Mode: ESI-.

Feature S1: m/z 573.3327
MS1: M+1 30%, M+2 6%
(79.958,9) | (95.953,3) | (96.960,62) (HO4S-) | (122.976,3) (C2H3O4S-) | (237.844,3) | (302.274,4) | (302.311,4) | (339.199,3) | (488.223,3) | (573.333,100) (C26H53O11S- (precursor))
Best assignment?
C26H53O11S-; most likely C26H54O11S as [M-H]-. No structure assigned. Class: Organic sulfuric acids and derivatives. Elutes at 855 s. Energy setting: 40.
Ranked candidates for C26H54O11S [M-H]-: CCCCCCCCCCCCOCCOCCOCCOCCOCCOCCOCCOS(=O)(=O)O 46%; not listed 54%

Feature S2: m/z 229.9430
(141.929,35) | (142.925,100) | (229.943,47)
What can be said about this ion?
Likely inorganic or metal-containing ion. Elutes at 856 s. Energy setting: 40.

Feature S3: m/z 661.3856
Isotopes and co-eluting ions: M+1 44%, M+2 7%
(78.959,8) | (79.958,12) | (96.960,65) (HO4S-) | (101.138,6) | (108.968,6) | (224.063,5) | (302.298,16) (C22H38-•) | (661.387,100) (C30H61O13S- (precursor))
What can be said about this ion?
C30H61O13S-; most likely C30H62O13S as [M-H]-. No structure assigned. A better scan would help confirm this. Elutes at 856 s. Energy setting: 40.
Ranked candidates for C30H62O13S [M-H]-: CCCCCCCCCCCCOCCOCCOCCOCCOCCOCCOCCOCCOCCOS(=O)(=O)O 34%; not listed 66%

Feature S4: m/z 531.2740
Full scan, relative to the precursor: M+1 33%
(78.959,10) (O3P-) | (152.996,17) (C3H6O5P-) | (259.243,6) (C19H31-) | (303.233,100) (C20H31O2-) | (531.273,31) (C26H44O9P- (precursor))
What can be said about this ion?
Tentatively the lipid LPG 20:4 (C26H45O9P, [M-H]-). Elutes at 857 s. Energy setting: 40.

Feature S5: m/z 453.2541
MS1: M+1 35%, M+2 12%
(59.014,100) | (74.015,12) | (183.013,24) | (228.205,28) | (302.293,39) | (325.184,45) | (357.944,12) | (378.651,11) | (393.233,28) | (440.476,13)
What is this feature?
Mass differences fit C2H4O2 to 393.233. Elutes at 857 s. Energy setting: 40.

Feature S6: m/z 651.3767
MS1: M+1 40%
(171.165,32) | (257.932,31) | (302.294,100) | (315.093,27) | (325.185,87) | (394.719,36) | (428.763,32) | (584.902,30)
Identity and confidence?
Ion formula probably C36H59O6S2-. Another ion of the same compound would help confirm this. Much of the strong signal is not assigned to this ion. Elutes at 857 s. Energy setting: 40.

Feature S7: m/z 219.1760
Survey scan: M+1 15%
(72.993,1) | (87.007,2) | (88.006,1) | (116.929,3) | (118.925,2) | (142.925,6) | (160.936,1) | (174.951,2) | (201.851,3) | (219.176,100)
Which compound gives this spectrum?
Composition C15H23O-; not identified further. Elutes at 858 s. Energy setting: 40.

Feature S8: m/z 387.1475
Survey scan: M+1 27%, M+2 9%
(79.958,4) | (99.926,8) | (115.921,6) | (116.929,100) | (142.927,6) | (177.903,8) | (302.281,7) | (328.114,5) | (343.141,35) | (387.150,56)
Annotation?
Reads as iron adduct ion (FeC17H31O6-). Elutes at 858 s. Energy setting: 40.

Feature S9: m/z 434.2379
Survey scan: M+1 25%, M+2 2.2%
(79.958,48) | (80.965,8) (HO3S-) | (106.981,9) (C2H3O3S-) | (124.008,14) (C2H6NO3S-) | (302.309,2) | (434.238,100) (C24H36NO4S- (precursor))
Identity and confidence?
Tentatively the lipid FA 22:6 amide of taurine (C24H37NO4S, [M-H]-). Elutes at 859 s. Energy setting: 40.

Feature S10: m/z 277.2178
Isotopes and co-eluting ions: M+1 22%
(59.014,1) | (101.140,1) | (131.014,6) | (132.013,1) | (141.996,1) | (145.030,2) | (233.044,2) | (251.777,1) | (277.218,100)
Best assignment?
Ion formula probably C18H29O2-. Elutes at 860 s. Energy setting: 40.

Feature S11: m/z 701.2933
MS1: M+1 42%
(78.959,36) (O3P-) | (143.149,23) | (365.678,31) | (619.286,100)
Identity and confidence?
Ion formula probably C37H50O9PS-. Elutes at 860 s. Energy setting: 40.

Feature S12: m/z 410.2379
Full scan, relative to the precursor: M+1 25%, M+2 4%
(79.958,39) | (80.965,8) (HO3S-) | (106.981,10) (C2H3O3S-) | (124.008,9) (C2H6NO3S-) | (410.238,100) (C22H36NO4S- (precursor))
Best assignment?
Tentatively the lipid FA 20:4 amide of taurine (C22H37NO4S, [M-H]-). Elutes at 861 s. Energy setting: 40.

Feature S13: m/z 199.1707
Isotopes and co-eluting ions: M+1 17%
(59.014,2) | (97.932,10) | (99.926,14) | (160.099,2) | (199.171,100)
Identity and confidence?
C12H23O2-; most likely C12H24O2 as [M-H]-. No structure assigned. Elutes at 861 s. Energy setting: 40.

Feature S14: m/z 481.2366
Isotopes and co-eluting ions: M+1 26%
(78.959,58) (O3P-) | (96.970,4) (H2O4P-) | (152.996,100) (C3H6O5P-) | (481.238,8) (C25H38O7P- (precursor))
Best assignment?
C25H38O7P-; most likely C25H39O7P as [M-H]-. No structure assigned. Class: Glycerophospholipids. Elutes at 861 s. Energy setting: 40.

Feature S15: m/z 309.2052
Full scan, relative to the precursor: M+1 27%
(59.014,25) (C2H3O2-) | (177.018,6) | (227.202,100) (C14H27O2- (C2H3NaO2 lost)) | (227.228,6) | (302.300,12) | (309.205,20) (C16H30NaO4- (precursor))
What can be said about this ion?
C16H30NaO4-; most likely C15H30O2 as [M-H+HCOONa]-. No structure assigned. Another ion of the same compound would help confirm this. Elutes at 862 s. Energy setting: 40.

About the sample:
Species: Mus musculus
Instrument: Thermo Q Exactive HF hybrid Orbitrap
Study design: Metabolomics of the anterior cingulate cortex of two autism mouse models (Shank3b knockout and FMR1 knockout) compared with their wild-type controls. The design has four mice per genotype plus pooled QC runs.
Genotype: FMR1 knockout
Material: anterior cingulate cortex
Sample: treatment: KO; sample source: Anterior Cingulate Cortex; chromatography: Reversed phase; Thermo Hypersil GOLD aQ (100 x 2.1mm,1.9um)
Title: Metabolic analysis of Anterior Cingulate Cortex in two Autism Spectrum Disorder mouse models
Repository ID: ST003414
